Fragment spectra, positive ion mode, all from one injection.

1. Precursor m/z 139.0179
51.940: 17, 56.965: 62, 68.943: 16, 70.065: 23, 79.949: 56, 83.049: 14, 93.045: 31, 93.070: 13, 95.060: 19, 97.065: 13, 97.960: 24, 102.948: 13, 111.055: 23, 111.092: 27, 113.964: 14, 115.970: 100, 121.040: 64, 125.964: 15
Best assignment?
Likely inorganic or metal-containing ion. This scan alone may not settle the call. RT = 389 s

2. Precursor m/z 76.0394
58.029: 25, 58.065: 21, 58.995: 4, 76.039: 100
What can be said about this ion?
Ion C2H6NO2+, likely [M+H]+ of C2H5NO2; structure open. Likely class: Carboxylic acids and derivatives. RT = 389 s.
Peaks: m/z 76.039 precursor; m/z 58.029 C2H4NO+ loss of H2O
Ranked candidates for C2H5NO2 [M+H]+: Glycine, NCC(=O)O 0.39; 2-hydroxyacetamide, NC(=O)CO 0.03; none of these 0.58

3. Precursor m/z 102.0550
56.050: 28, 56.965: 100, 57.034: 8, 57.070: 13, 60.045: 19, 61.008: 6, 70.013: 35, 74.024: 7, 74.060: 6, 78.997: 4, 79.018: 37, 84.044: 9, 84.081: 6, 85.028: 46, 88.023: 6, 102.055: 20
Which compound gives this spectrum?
Best ion formula, uncertain: C4H8NO2+. Some main peaks are unassigned, so the spectrum may be mixed. RT = 390 s

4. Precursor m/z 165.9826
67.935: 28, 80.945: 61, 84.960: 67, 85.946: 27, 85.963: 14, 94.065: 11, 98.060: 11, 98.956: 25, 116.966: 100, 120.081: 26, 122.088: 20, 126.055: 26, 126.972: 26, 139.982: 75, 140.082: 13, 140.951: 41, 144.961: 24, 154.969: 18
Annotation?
Likely inorganic or metal-containing ion. This scan alone may not settle the call. RT = 390 s

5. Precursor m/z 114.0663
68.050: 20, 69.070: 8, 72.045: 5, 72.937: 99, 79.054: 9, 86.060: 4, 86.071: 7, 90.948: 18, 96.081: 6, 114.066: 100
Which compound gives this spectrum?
Best ion formula, uncertain: C4H8N3O+. RT = 391 s

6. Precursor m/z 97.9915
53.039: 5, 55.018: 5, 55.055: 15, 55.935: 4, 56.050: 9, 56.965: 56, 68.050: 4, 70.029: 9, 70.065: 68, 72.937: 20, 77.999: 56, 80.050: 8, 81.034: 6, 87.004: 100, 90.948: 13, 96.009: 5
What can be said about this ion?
Probably not a sample metabolite as such: magnesium adduct ion, MgC2H4NS+. RT = 392 s

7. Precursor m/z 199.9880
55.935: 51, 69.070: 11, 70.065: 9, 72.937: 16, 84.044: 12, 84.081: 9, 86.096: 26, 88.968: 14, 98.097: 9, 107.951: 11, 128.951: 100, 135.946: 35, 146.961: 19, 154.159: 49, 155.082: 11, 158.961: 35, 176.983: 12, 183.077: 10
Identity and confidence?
Likely inorganic or metal-containing ion. RT = 393 s

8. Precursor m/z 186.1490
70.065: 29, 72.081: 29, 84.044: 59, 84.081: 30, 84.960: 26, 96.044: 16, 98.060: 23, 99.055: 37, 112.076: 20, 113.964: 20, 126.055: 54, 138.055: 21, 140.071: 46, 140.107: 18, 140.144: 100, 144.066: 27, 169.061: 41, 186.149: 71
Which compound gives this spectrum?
Ion C10H20NO2+, likely [M+H]+ of C10H19NO2; structure open. RT = 393 s.
Peaks: m/z 186.149 precursor; m/z 140.144 C9H18N+ loss of CH2O2; m/z 140.107 C8H14NO+ loss of C2H6O; m/z 112.076 C6H10NO+ loss of C4H10O; m/z 98.060 C5H8NO+ loss of C5H12O; m/z 96.044 C5H6NO+ loss of C5H14O; m/z 84.081 C5H10N+; m/z 84.044 C4H6NO+; m/z 72.081 C4H10N+; m/z 70.065 C4H8N+
Ranked candidates for C10H19NO2 [M+H]+: 3-methyl-2-(pent-4-enylamino)butanoic acid, C=CCCCNC(C(=O)O)C(C)C 0.06; 2-(cyclopentylamino)-3-methylbutanoic acid, CC(C)C(NC1CCCC1)C(=O)O 0.05; 3-methyl-2-(3-methylbut-2-enylamino)butanoic acid, CC(C)=CCNC(C(=O)O)C(C)C 0.04; none of these 0.85

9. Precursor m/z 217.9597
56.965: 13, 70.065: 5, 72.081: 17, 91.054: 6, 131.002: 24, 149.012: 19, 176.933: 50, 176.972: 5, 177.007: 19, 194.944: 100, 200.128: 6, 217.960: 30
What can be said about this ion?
Probably not a sample metabolite as such: salt cluster ion, C4H7NO3NaK2+. RT = 393 s

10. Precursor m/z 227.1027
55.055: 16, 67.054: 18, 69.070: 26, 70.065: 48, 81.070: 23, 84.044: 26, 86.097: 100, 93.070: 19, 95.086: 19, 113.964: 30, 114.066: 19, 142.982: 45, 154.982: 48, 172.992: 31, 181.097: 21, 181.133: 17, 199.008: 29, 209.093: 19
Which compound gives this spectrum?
Best ion formula, uncertain: C10H15N2O4+. RT = 394 s.
Peaks: m/z 209.093 C10H13N2O3+ loss of H2O; m/z 181.097 C9H13N2O2+ loss of CH2O2; m/z 95.086 C7H11+; m/z 93.070 C7H9+; m/z 86.097 C5H12N+; m/z 84.044 C4H6NO+; m/z 81.070 C6H9+; m/z 70.065 C4H8N+; m/z 69.070 C5H9+; m/z 67.054 C5H7+; m/z 55.055 C4H7+

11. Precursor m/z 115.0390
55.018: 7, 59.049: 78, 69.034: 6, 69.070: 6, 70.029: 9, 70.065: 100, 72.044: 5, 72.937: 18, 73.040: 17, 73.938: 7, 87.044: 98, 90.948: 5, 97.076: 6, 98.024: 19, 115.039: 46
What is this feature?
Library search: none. No confident formula. Precursor loses CO to 87.044. Small ions: 87.044 C4H7O2+, 73.040 C2H5N2O+, 70.029 C3H4NO+, 69.034 C4H5O+, 59.049 C3H7O+, 55.018 C3H3O+. RT = 398 s

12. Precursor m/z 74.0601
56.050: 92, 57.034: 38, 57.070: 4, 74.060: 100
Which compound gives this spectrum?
[M+H]+ of C3H7NO; best candidate, uncertain: Aminoacetone, CC(=O)CN. RT = 398 s.
Peaks: m/z 74.060 precursor; m/z 57.034 C3H5O+ loss of NH3; m/z 56.050 C3H6N+ loss of H2O
Ranked candidates for C3H7NO [M+H]+: Aminoacetone, CC(=O)CN 0.52; none of these 0.48

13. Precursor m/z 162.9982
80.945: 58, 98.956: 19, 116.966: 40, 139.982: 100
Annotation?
Likely inorganic or metal-containing ion. RT = 399 s

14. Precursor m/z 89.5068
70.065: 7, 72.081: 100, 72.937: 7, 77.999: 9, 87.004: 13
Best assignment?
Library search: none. No confident formula. RT = 400 s

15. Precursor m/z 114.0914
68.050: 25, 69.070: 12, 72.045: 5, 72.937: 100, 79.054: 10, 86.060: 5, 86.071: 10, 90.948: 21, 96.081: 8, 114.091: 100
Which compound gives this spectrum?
Ion C6H12NO+, likely [M+H]+ of C6H11NO; structure open. RT = 400 s

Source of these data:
Organism or sample type: Mus musculus
Acquired on: Q Exactive
Sample: treatment: Trypanosoma cruzi infection; material: small intestine contents; time: 89 days post infection; method: C8 reverse phase, positive mode, Q Exactive ddMS2
Study: Mice GIMap Small-Intestine Positive
Repository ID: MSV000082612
